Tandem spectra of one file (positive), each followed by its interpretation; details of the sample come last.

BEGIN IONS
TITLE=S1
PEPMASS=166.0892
77.039 24 C6H5+ phenyl
79.054 8 C6H7+ from *c1ccccc1
84.960 15
91.054 22 C7H7+ benzyl/tropylium
93.071 8 C7H9+ from *Cc1ccccc1
103.054 100 C8H7+ (loss of CH5NO2)
104.057 5
105.045 6
120.081 36 C8H10N+ phenylalanine immonium
END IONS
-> [M+H]+ of C9H11NO2, probably Phenylalanine, NC(Cc1ccccc1)C(=O)O. Class: Carboxylic acids and derivatives. Estimated probability 0.88. RT 1.0 min.
Chance of each structure for C9H11NO2 [M+H]+: Phenylalanine, NC(Cc1ccccc1)C(=O)O: 88% | something else: 12%

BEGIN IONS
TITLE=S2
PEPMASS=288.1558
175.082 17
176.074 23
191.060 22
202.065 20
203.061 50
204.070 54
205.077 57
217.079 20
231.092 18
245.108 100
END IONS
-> Likely metal adduct ion. Estimated probability 0.70. RT 3.4 min.

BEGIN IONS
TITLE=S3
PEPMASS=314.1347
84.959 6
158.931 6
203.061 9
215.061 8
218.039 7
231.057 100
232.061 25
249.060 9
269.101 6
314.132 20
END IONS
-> Best ion formula, uncertain: C17H17FN3O2+. This ion alone may not settle the call. Estimated probability 0.62. RT 3.4 min.

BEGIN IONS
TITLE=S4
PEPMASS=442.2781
107.049 18 C7H7O+
149.059 10 C9H9O2+
205.134 18 C12H17N2O+
206.117 100 C12H16NO2+
207.122 17
220.134 9 C13H18NO2+
223.146 7 C17H19+
276.208 8 C16H26N3O+
277.191 15
294.216 10 C16H28N3O2+
END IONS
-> C25H36N3O4+; most likely C25H35N3O4 as [M+H]+. No structure assigned. Estimated probability 0.86. RT 3.5 min.
Chance of each structure for C25H35N3O4 [M+H]+: NCCCCN(CCCNC(=O)CCc1ccc(O)cc1)C(=O)CCc1ccc(O)cc1 (in silico): 11% | O=C(CCc1ccc(O)cc1)NCCCCNCCCNC(=O)CCc1ccc(O)cc1 (in silico): 5% | something else: 84%

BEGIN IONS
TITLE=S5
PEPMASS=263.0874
148.044 7
149.048 5
177.083 12 C10H10FN2+ (loss of C3H2O3)
189.082 8 C11H10FN2+ (loss of C2H2O3)
203.024 9
204.033 100
205.038 14
217.075 10 C12H10FN2O+ (loss of CH2O2)
245.071 68 C13H10FN2O2+ (loss of H2O)
246.074 5
END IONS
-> C13H12FN2O3+; most likely C13H11FN2O3 as [M+H]+. No structure assigned. Estimated probability 0.84. RT 4.1 min.
Chance of each structure for C13H11FN2O3 [M+H]+: Nc1cc2c(cc1F)c(=O)c(C(=O)O)cn2C1CC1: 41% | Nc1c(F)ccc2c1c(=O)c(C(=O)O)cn2C1CC1: 3% | something else: 56%

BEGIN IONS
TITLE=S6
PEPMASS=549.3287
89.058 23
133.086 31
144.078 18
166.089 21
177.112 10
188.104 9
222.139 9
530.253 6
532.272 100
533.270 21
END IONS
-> Best ion formula, uncertain: C27H49O11+. Much of the strong signal is not assigned to this ion. RT 4.1 min.

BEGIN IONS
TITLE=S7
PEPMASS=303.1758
124.076 15 C7H10NO+
214.111 15
215.119 48 C13H15N2O+ (loss of C4H8O2)
215.153 16 C14H19N2+ (loss of C3H4O3)
227.118 15 C14H15N2O+ (loss of C3H8O2)
228.125 25
229.133 19 C14H17N2O+ (loss of C3H6O2)
230.139 17
243.149 100 C15H19N2O+ (loss of C2H4O2)
244.152 16
END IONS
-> [M+H]+ of C17H22N2O3; a weak lead is CCC1=C(C)C(=O)NC1=Cc1[nH]c(C)c(CCC(=O)O)c1C or something close to it. Class: Tetrapyrroles and derivatives. Estimated probability 0.51. RT 5.1 min.
Chance of each structure for C17H22N2O3 [M+H]+: CCC1=C(C)C(=O)NC1=Cc1[nH]c(C)c(CCC(=O)O)c1C: 20% | CCC1=C(CC)C(=Cc2[nH]cc(CCC(=O)O)c2C)NC1=O: 4% | CCC1=C(C)C(=O)NC1=Cc1cc(C)c(CCCC(=O)O)[nH]1: 3% | something else: 73%

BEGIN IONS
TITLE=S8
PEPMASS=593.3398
89.060 15
124.081 9
133.086 11
146.092 11 C5H12N3O2+
177.111 9
180.102 17 C10H14NO2+
303.170 100
304.176 14
468.253 19 C31H34NO3+
591.311 12
END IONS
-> C33H45N4O6+; most likely C33H44N4O6 as [M+H]+. No structure assigned. Class: Tetrapyrroles and derivatives. This scan alone may not settle the call. Estimated probability 0.83. RT 5.6 min.
Chance of each structure for C33H44N4O6 [M+H]+: Urobilinogen, CCC1=C(C)C(Cc2[nH]c(Cc3[nH]c(CC4NC(=O)C(C)=C4CC)c(C)c3CCC(=O)O)c(CCC(=O)O)c2C)NC1=O: 46% | CCC1=C(C)C(Cc2[nH]c(Cc3[nH]c(CC4NC(=O)C(CC)=C4C)c(C)c3CCC(=O)O)c(CCC(=O)O)c2C)NC1=O: 6% | something else: 48%

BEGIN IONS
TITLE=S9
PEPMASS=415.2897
107.085 37 C8H11+
121.099 32 C9H13+
135.116 37 C10H15+
161.134 36
215.183 36
357.282 73
358.284 50
395.225 49
396.233 54
413.235 100
END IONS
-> Best ion formula, uncertain: C26H39O4+. May be an in-source fragment. Estimated probability 0.74. RT 6.3 min.

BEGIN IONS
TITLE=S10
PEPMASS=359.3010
81.070 31 C6H9+
93.069 53 C7H9+
95.086 100 C7H11+
107.085 77 C8H11+
109.101 63 C8H13+
121.101 81 C9H13+
133.101 36
135.117 74 C10H15+
149.132 58 C11H17+
163.148 33 C12H19+
END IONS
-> Best ion formula, uncertain: C24H39O2+. Estimated probability 0.80. RT 7.3 min.

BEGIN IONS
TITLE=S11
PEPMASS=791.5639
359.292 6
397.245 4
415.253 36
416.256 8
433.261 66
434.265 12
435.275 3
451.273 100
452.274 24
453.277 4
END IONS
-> Ion formula C48H80KO6+; adduct and structure open. This ion alone may not settle the call. Much of the strong signal is not assigned to this ion. RT 7.3 min.

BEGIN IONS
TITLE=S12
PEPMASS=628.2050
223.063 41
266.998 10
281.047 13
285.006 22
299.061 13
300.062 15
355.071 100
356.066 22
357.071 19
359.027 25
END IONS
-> Likely siloxane background ion. This scan alone may not settle the call. Estimated probability 0.91. RT 9.5 min.

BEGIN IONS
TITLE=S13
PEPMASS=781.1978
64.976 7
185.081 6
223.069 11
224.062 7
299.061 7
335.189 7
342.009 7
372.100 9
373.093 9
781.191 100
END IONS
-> Likely siloxane background ion. This scan alone may not settle the call. Estimated probability 0.93. RT 10.6 min.

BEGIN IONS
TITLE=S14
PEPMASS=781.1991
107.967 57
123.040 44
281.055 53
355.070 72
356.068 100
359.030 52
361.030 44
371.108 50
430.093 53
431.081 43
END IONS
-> Likely siloxane background ion. This scan alone may not settle the call. Estimated probability 0.93. RT 10.7 min.

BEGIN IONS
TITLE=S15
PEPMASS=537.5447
281.294 11 C18H37N2+
282.279 100 C18H36NO+
283.284 25
299.307 18 C18H39N2O+
318.793 16
336.804 11
363.788 12
381.805 12
426.797 15
489.801 9
END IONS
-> [M+H]+ of C34H68N2O2; a weak lead is N-[2-(hexadecanoylamino)ethyl]hexadecanamide, CCCCCCCCCCCCCCCC(=O)NCCNC(=O)CCCCCCCCCCCCCCC or something close to it. Estimated probability 0.64. RT 10.9 min.
Chance of each structure for C34H68N2O2 [M+H]+: N-[2-(hexadecanoylamino)ethyl]hexadecanamide, CCCCCCCCCCCCCCCC(=O)NCCNC(=O)CCCCCCCCCCCCCCC: 64% | something else: 36%

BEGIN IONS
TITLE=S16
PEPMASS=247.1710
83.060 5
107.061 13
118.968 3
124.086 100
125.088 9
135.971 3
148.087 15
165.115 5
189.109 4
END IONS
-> Best ion formula, uncertain: C16H23O2+. Estimated probability 0.54. RT 11.2 min.

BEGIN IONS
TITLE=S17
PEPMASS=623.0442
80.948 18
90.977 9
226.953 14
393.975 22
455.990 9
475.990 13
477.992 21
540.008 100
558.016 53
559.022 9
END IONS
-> Likely inorganic or metal-containing ion. This scan alone may not settle the call. Estimated probability 0.78. RT 11.7 min.

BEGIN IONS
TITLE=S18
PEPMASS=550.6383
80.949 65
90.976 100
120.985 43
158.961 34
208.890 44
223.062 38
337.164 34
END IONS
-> Likely inorganic or metal-containing ion. This scan alone may not settle the call. Estimated probability 0.69. RT 11.9 min.

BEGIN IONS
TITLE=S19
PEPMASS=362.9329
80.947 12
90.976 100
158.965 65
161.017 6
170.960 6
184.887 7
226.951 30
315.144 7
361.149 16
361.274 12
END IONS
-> Likely inorganic or metal-containing ion. Estimated probability 0.80. RT 12.1 min.

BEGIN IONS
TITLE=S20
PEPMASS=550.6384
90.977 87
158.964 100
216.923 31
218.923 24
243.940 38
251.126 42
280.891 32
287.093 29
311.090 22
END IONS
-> Likely inorganic or metal-containing ion. Estimated probability 0.80. RT 12.4 min.

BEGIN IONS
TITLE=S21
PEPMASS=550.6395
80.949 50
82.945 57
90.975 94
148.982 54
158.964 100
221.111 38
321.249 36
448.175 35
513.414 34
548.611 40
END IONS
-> Likely inorganic or metal-containing ion. This scan alone may not settle the call. Estimated probability 0.74. RT 12.9 min.

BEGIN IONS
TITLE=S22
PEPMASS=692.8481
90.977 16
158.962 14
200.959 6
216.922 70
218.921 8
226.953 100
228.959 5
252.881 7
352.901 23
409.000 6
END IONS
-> Likely inorganic or metal-containing ion. Estimated probability 0.80. RT 13.0 min.

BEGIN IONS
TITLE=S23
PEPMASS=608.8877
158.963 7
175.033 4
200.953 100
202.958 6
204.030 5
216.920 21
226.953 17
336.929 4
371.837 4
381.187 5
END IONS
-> Likely inorganic or metal-containing ion. Estimated probability 0.80. RT 13.1 min.

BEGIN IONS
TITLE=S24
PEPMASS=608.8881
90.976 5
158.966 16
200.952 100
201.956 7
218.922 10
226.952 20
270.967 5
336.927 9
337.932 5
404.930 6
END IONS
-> Likely inorganic or metal-containing ion. Estimated probability 0.80. RT 13.1 min.

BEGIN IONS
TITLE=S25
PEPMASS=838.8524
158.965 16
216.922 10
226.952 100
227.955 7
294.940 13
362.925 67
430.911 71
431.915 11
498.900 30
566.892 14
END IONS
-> Probably not a sample metabolite as such: salt cluster ion, C12H8O20F6Na11+. Estimated probability 0.89. RT 13.1 min.

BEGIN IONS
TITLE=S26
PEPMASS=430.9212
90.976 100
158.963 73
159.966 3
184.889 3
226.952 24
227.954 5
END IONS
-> Likely inorganic or metal-containing ion. Estimated probability 0.80. RT 13.2 min.

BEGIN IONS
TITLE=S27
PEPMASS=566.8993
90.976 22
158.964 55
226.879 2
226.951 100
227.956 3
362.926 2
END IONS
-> Likely inorganic or metal-containing ion. Estimated probability 0.80. RT 13.2 min.

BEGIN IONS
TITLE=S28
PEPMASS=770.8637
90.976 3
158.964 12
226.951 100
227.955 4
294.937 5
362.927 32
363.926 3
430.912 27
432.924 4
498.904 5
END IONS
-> Probably not a sample metabolite as such: salt cluster ion, C11H7O18F6Na10+. This scan alone may not settle the call. Estimated probability 0.78. RT 13.2 min.

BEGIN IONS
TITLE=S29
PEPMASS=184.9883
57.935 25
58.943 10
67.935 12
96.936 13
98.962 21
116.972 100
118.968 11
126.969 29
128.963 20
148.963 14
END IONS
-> Likely inorganic or metal-containing ion. Estimated probability 0.80. RT 13.2 min.

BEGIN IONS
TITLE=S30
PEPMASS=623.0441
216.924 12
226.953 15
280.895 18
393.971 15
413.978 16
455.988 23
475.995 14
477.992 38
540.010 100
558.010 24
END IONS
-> Likely inorganic or metal-containing ion. This scan alone may not settle the call. Estimated probability 0.78. RT 13.2 min.

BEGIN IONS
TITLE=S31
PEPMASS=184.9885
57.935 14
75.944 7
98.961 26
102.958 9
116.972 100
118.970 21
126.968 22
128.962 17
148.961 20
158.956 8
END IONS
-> Likely inorganic or metal-containing ion. Estimated probability 0.80. RT 13.3 min.

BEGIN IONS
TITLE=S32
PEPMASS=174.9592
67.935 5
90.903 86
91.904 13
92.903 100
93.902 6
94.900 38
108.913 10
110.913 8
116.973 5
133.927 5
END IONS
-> Likely inorganic or metal-containing ion. Estimated probability 0.80. RT 13.3 min.

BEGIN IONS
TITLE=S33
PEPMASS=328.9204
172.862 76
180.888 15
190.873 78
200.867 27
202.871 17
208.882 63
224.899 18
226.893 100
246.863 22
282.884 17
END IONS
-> Likely inorganic or metal-containing ion. Estimated probability 0.80. RT 13.5 min.

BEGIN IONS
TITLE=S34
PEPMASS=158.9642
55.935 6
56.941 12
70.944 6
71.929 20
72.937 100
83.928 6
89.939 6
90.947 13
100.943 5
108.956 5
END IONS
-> Likely inorganic or metal-containing ion. Estimated probability 0.80. RT 13.7 min.

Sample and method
Species: Homo sapiens
Mass spectrometer: maXis
Preparation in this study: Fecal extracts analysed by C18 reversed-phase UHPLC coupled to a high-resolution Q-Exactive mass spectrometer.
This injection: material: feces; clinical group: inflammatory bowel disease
Study: IBD Severity Part 2 Human Samples
MassIVE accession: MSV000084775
